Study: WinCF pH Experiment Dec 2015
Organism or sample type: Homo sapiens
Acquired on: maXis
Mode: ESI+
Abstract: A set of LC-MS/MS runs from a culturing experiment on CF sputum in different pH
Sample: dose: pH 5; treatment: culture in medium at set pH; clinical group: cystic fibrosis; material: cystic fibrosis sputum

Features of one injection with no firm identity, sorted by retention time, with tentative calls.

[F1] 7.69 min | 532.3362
489.2944:100[C23H47NaO7P+ loss of C2H5N] 490.2954:33 491.2833:17 372.2764:14 532.3306:14[C25H52NNaO7P+ precursor] 409.3349:13 155.0120:13 153.1647:12 286.1993:10 145.9986:10[C4H5NO3P+] 240.0911:10 276.1956:10[C17H26NO2+] 104.1043:10 164.0051:10 197.0052:10 259.1265:10 132.0996:10 123.1188:9
Interpretation: Tentatively the lipid LPE 20:0 (C25H52NO7P, [M+Na]+). This scan alone may not settle the call. Confidence 0.63.

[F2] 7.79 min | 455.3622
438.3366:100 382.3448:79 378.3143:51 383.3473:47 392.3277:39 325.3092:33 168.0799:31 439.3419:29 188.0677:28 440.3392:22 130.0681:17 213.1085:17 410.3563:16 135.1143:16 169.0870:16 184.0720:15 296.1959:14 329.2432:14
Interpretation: Neutral losses: NH3 to 438.3366. Ranked ion formulas (unconfirmed): C29H47N2O2+ 0.61. If right, neutral C29H46N2O2, [M+H]+. If C29H47N2O2+: peaks explained: 438.3366 C29H44NO2+, 392.3277 C28H42N+, 382.3448 C27H44N+, 378.3143 C27H40N+, 325.3092 C21H41O2+, 168.0799 C12H10N+.

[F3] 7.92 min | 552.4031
184.0724:100[C5H15NO4P+] 104.1086:49 185.0732:31 552.4050:15[C28H59NO7P+ precursor] 258.1107:10 267.1949:8[C16H27O3+] 479.3253:8 478.3252:8[C24H49NO6P+ loss of C4H10O] 286.3001:8 296.2164:8 506.3519:7 293.1758:7 181.0343:7 339.2147:7 261.1659:7 282.1211:7 534.3892:6[C28H57NO6P+ loss of H2O] 439.8444:6
Interpretation: Tentatively the lipid LPC 20:0 (C28H58NO7P, [M+H]+). This scan alone may not settle the call. Confidence 0.57.

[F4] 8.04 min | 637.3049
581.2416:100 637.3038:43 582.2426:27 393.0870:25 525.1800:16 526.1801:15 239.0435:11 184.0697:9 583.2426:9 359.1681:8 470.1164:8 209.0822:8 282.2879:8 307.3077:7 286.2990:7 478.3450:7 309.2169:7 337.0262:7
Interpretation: Neutral losses: C4H8 to 581.2416.

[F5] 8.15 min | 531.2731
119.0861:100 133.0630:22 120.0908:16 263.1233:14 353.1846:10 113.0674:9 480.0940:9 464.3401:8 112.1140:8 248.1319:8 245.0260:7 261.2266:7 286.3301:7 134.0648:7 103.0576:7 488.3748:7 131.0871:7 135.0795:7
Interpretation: By mass alone: 119.0861 C9H11+.

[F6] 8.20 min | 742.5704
184.0729:100[C5H15NO4P+] 603.5344:30[C39H71O4+] 604.5378:13 605.5534:10 138.0582:7 683.5153:6 185.0738:6 164.0077:6 337.2680:5 601.5114:5 184.1154:5 361.2667:4 461.3445:4 168.0616:4 309.3254:4 537.5202:4 319.2722:4 378.2725:4
Interpretation: Ion C42H81NO7P+, likely [M+H]+ of C42H80NO7P; structure open. Confidence 0.82.

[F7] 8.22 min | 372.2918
268.2974:100[C18H38N+] 326.2865:69[C20H40NS+ loss of CH2O2] 327.2933:27 372.2892:18[C21H42NO2S+ precursor] 97.1031:17 269.2997:15 309.2595:13[C20H37S+ loss of CH5NO2] 116.0537:13 95.0857:12[C7H11+] 120.0129:11 292.2992:11[C20H38N+ loss of CH4O2S] 110.1039:11 184.0705:11 313.2024:10 123.0240:9 355.2642:8[C21H39O2S+ loss of NH3] 101.0441:8 123.1122:8
Interpretation: Tentative composition C21H42NO2S+. This scan alone may not settle the call. Confidence 0.73.
Candidates for C21H41NO2S [M+H]+, with the chance of each: 2-(octadec-9-enylamino)-3-sulfanylpropanoic acid, CCCCCCCCC=CCCCCCCCCNC(CS)C(=O)O: 27% | not listed: 73%

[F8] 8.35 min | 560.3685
517.3251:100[C25H51NaO7P+ loss of C2H5N] 518.3320:42 301.2125:35 499.3238:22 397.3668:19[C25H49O3+] 560.3665:16[C27H56NNaO7P+ precursor] 519.3205:15 437.3600:14[C25H50NaO4+] 500.3256:12 302.2179:12 335.2361:12 423.3828:10 120.9667:10 518.3929:10 164.0065:10 324.2375:9 249.1226:9 325.3983:9
Interpretation: Tentatively the lipid LPE 22:0 (C27H56NO7P, [M+Na]+). Another ion of the same compound would help confirm this. Confidence 0.54.

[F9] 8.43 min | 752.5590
184.0710:100[C9H12O4+•] 361.2726:36[C23H37O3+] 611.5294:12 204.0869:12 393.2943:10 109.1031:10 138.0538:9[C7H8NO2+] 363.2860:9[C23H39O3+] 614.5532:9 697.4825:9 221.1764:8 750.5142:8 612.5483:8[C37H75NO3P+] 264.2639:7 185.0745:7 111.1249:7 186.0778:7 146.9828:6[C4H4O4P+]
Interpretation: Tentative composition C43H79NO7P+. This scan alone may not settle the call. Confidence 0.80.

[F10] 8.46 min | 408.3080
250.1772:100 206.1500:40 178.1206:30 164.1046:30 221.1741:29[C11H25O4+] 251.1777:25 137.0797:25[C5H13O4+] 94.0258:22 266.1754:21[C15H24NO3+] 165.1093:20 321.2056:17[C19H29O4+ loss of C5H13N] 366.2751:17[C22H38O4+•] 271.7264:16 192.1335:16 108.0439:16[C6H6NO+] 193.1377:15 243.2184:15 121.0826:14
Interpretation: Tentative composition C24H42NO4+. Confidence 0.86.

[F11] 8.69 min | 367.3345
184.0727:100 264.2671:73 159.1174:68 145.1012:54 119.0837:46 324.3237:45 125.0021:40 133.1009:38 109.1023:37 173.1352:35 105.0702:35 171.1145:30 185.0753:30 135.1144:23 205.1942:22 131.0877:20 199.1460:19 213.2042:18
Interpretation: By mass alone: 145.1012 C11H13+, 133.1009 C10H13+, 105.0702 C8H9+.

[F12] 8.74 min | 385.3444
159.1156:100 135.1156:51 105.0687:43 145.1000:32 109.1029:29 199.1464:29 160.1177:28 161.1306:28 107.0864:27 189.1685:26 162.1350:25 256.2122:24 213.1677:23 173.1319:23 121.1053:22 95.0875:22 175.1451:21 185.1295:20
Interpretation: Ion formula C27H45O+; adduct and structure open.

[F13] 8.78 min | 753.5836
184.0725:100[C5H15NO4P+] 392.2908:12 361.2723:11[C23H37O3+] 694.5175:8[C40H73NO6P+ loss of C3H9N] 363.2868:7[C23H39O3+] 146.9794:6 187.0766:5 164.0102:5[C4H7NO4P+] 753.5830:5[C43H82N2O6P+ precursor] 573.4965:4 185.0757:4 109.1003:4[C8H13+] 611.5457:4 613.5585:4 338.2749:4 177.1650:4 552.4973:4 387.2876:3
Interpretation: Tentatively the lipid SM 38:4;O2 (C43H81N2O6P, [M+H]+). Confidence 0.64.

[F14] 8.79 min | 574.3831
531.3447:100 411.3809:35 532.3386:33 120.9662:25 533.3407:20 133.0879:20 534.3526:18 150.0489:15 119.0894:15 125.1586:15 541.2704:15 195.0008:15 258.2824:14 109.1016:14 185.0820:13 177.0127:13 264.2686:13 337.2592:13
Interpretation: Tentative composition C28H58NNaO7P+. Another ion of the same compound would help confirm this.

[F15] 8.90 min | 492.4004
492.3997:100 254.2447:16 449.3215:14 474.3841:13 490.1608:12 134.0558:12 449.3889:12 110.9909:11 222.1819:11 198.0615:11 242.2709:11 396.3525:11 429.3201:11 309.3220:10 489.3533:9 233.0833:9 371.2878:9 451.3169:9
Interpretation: Tentative composition C28H55NNaO4+. Another ion of the same compound would help confirm this.
